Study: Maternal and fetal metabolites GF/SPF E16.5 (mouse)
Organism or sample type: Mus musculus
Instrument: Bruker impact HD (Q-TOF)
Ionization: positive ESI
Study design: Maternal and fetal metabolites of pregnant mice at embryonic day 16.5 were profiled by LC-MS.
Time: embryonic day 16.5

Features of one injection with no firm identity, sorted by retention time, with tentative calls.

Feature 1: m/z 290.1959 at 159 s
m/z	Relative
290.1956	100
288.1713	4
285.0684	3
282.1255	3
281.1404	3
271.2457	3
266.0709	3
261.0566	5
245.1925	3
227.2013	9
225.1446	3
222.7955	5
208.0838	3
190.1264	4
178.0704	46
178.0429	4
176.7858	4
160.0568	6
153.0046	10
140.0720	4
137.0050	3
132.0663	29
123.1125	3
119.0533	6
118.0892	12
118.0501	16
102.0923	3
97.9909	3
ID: C14H28NO5+; most likely C14H27NO5 as [M+H]+. No structure assigned.

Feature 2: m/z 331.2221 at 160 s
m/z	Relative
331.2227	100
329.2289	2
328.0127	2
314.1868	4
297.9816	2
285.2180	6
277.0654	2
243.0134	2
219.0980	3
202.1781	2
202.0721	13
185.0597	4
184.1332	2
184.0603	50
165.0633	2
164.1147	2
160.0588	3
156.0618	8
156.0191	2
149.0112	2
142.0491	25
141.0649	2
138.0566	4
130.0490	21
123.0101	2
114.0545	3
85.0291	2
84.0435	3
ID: Tentative composition C16H31N2O5+. Another ion of the same compound would help confirm this.

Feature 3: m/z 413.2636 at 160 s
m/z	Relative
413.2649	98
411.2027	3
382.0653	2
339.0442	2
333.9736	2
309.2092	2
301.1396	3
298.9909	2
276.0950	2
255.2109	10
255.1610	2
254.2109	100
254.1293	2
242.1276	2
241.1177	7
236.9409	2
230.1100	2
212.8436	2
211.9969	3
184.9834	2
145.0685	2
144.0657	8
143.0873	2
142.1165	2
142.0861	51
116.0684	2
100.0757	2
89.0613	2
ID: Ranked ion formulas (unconfirmed): C21H37N2O6+ 0.32.

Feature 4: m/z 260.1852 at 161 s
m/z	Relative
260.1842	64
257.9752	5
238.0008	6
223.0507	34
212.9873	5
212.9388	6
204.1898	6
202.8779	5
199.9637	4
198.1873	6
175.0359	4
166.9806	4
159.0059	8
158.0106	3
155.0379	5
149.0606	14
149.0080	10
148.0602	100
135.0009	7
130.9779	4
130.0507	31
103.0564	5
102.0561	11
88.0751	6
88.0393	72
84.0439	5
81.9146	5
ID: Tentative composition C13H26NO4+. This scan alone may not settle the call.
Peak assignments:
  260.1842 C13H26NO4+ (precursor)
  148.0602 C5H10NO4+
  88.0751 C4H10NO+
  88.0393 C3H6NO2+
  84.0439 C4H6NO+

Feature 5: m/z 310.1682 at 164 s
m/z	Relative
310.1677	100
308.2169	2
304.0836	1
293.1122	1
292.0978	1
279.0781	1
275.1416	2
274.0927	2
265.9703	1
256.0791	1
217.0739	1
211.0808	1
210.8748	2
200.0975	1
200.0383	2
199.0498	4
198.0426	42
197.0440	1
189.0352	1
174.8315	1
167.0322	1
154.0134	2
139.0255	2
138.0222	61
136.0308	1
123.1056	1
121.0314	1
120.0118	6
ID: Ranked ion formulas (unconfirmed): C13H28NO5S+ 0.60. The first would be C13H27NO5S as [M+H]+. Assuming C13H28NO5S+: assigned ions: 198.0426 C5H12NO5S+, 138.0222 C3H8NO3S+, 120.0118 C3H6NO2S+.

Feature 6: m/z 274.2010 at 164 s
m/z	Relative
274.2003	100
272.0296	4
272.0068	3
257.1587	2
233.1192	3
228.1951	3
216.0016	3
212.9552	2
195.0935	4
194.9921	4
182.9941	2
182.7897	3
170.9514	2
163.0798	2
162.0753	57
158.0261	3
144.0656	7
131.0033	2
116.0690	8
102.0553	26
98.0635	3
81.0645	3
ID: C14H28NO4+; most likely C14H27NO4 as [M+H]+. No structure assigned. Class: Carboxylic acids and derivatives. This scan alone may not settle the call.
Peak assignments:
  274.2003 C14H28NO4+ (precursor)
  228.1951 C13H26NO2+ (CH2O2 lost)
  162.0753 C6H12NO4+
  144.0656 C6H10NO3+
  102.0553 C4H8NO2+

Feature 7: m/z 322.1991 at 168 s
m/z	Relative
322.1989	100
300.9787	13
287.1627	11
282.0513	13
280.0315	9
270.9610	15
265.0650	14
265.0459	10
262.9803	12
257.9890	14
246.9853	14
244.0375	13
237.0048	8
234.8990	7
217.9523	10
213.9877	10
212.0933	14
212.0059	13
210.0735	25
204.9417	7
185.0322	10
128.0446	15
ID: Composition C16H29NNaO4+; not identified further. Another ion of the same compound would help confirm this.

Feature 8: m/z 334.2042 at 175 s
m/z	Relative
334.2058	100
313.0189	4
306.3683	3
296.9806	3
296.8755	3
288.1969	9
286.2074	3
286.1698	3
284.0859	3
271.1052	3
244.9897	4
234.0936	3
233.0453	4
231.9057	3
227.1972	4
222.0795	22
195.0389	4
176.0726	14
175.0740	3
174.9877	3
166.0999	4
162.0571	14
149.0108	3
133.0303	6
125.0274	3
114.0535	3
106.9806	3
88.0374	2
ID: C16H32NO4S+; most likely C16H31NO4S as [M+H]+. No structure assigned. Class: Carboxylic acids and derivatives. This scan alone may not settle the call.
Peak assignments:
  334.2058 C16H32NO4S+ (precursor)
  288.1969 C15H30NO2S+ (CH2O2 lost)
  222.0795 C8H16NO4S+
  176.0726 C7H14NO2S+
  175.0740 C11H11O2+
  162.0571 C6H12NO2S+
  133.0303 C5H9O2S+
  125.0274 C3H9O3S+
  114.0535 C5H8NO2+
  106.9806 C2H3O3S+

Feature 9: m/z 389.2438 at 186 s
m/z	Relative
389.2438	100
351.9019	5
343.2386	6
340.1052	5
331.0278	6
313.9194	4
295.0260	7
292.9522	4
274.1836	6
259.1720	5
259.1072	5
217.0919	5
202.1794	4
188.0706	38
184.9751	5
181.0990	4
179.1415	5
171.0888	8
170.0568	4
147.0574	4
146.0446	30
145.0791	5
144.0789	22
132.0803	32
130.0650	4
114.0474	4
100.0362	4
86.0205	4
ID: C22H33N2O4+; most likely C22H32N2O4 as [M+H]+. No structure assigned.
Candidates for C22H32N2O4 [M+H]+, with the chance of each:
  O=C(CCCCCCCCCCO)NC(Cc1c[nH]c2ccccc12)C(=O)O (0.20)
  something else (0.80)
Peak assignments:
  389.2438 C22H33N2O4+ (precursor)
  343.2386 C21H31N2O2+ (CH2O2 lost)
  259.1072 C14H15N2O3+
  202.1794 C11H24NO2+
  188.0706 C11H10NO2+
  179.1415 C12H19O+
  170.0568 C8H10O4+•
  146.0446 C5H8NO4+
  132.0803 C9H10N+
  130.0650 C9H8N+

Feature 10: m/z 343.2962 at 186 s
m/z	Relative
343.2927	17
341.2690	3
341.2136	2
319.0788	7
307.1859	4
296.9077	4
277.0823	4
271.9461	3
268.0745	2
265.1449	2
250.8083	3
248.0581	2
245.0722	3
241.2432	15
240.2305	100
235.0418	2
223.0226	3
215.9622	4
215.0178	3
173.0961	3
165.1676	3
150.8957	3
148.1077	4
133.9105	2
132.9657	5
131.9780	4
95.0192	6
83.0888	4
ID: Tentative composition C19H39N2O3+. Class: Carboxylic acids and derivatives.
Peak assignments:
  343.2927 C19H39N2O3+ (precursor)
  240.2305 C15H30NO+

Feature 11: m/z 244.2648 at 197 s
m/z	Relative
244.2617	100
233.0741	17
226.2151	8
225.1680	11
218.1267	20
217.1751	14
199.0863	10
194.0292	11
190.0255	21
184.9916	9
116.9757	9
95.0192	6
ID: Tentative composition C15H34NO+. This scan alone may not settle the call. Some main peaks are unassigned, so the spectrum may be mixed.

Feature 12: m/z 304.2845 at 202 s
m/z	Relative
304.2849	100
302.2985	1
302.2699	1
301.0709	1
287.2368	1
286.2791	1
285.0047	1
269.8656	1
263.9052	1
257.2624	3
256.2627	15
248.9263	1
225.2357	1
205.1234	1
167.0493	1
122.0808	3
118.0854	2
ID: Tentative composition C17H38NO3+. This scan alone may not settle the call.
Peak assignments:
  304.2849 C17H38NO3+ (precursor)
  256.2627 C16H34NO+ (CH4O2 lost)
  122.0808 C4H12NO3+
  118.0854 C5H12NO2+

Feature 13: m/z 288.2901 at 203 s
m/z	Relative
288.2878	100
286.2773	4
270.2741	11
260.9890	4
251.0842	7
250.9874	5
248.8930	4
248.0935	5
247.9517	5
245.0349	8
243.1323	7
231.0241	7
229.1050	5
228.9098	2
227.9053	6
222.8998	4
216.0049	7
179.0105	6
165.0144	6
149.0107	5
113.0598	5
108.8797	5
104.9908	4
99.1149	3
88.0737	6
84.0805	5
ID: Tentative composition C17H38NO2+.

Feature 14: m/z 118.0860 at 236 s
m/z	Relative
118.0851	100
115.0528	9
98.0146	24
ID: Tentative composition C5H12NO2+. This scan alone may not settle the call.

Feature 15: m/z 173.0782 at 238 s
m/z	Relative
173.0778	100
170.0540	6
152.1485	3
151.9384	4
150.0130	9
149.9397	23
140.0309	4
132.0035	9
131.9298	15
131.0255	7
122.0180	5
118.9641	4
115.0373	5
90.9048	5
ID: Tentative composition C6H14NaO4+. The call may need more than this one scan.

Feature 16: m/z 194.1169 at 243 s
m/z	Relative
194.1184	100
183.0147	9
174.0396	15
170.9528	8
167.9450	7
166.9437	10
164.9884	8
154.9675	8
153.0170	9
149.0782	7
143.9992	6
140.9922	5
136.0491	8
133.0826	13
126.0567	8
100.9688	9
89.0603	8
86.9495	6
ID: Tentative composition C11H16NO2+. This scan alone may not settle the call.

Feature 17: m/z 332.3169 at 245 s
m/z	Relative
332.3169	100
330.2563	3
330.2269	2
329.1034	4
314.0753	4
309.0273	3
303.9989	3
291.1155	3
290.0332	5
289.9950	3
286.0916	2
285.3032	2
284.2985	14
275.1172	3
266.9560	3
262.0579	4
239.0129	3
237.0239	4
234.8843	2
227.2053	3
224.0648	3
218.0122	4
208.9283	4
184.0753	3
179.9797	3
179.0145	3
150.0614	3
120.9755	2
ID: Tentative composition C19H42NO3+. This scan alone may not settle the call.

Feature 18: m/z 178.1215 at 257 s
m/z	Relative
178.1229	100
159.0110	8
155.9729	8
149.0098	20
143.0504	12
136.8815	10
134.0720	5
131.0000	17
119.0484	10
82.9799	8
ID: Tentative composition C11H16NO+. This scan alone may not settle the call.

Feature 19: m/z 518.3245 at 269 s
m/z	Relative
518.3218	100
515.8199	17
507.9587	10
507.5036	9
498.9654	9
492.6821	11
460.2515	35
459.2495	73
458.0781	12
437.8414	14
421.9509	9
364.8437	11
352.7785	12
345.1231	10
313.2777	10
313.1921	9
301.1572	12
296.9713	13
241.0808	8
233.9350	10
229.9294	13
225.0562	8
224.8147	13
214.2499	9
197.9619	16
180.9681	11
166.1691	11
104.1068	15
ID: Tentative composition C24H50NNaO7P+. This scan alone may not settle the call.
